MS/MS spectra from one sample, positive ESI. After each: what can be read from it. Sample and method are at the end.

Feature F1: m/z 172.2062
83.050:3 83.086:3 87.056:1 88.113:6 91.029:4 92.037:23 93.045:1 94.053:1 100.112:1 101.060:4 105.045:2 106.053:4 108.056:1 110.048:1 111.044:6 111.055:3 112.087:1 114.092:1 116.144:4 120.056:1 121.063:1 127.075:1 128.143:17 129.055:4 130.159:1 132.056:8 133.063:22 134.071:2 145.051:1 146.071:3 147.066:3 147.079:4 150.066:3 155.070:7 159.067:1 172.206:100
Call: Ion formula probably C11H26N+. The call may need more than this one scan. Eluted at 10.4 min.

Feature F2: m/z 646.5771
89.061:7 103.076:66[C5H11O2+] 119.904:4 147.104:5 147.119:22 200.237:100[C13H30N+] 201.243:9 235.055:7 291.119:20 309.281:6[C20H37O2+] 311.286:4 347.182:8 363.212:6 441.296:9 460.064:5
Call: Ion formula probably C41H76NO4+. This scan alone may not settle the call. Estimated probability 0.70. Eluted at 10.4 min.

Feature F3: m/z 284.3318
99.081:3 102.129:2 110.073:1 116.973:2 124.088:1 136.088:1 172.207:1[C11H26N+ (C8H16 lost)] 184.207:1[C12H26N+ (C7H16 lost)] 186.221:20[C12H28N+ (C7H14 lost)] 187.225:3 198.223:1 202.111:1 233.899:4 238.882:1 243.138:1 251.913:1 256.892:1 261.894:3 284.331:100[C19H42N+ (precursor)]
Call: Ion formula probably C19H42N+. This scan alone may not settle the call. Estimated probability 0.80. Eluted at 10.4 min.

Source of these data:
Source: Homo sapiens
Acquired on: Q Exactive
Study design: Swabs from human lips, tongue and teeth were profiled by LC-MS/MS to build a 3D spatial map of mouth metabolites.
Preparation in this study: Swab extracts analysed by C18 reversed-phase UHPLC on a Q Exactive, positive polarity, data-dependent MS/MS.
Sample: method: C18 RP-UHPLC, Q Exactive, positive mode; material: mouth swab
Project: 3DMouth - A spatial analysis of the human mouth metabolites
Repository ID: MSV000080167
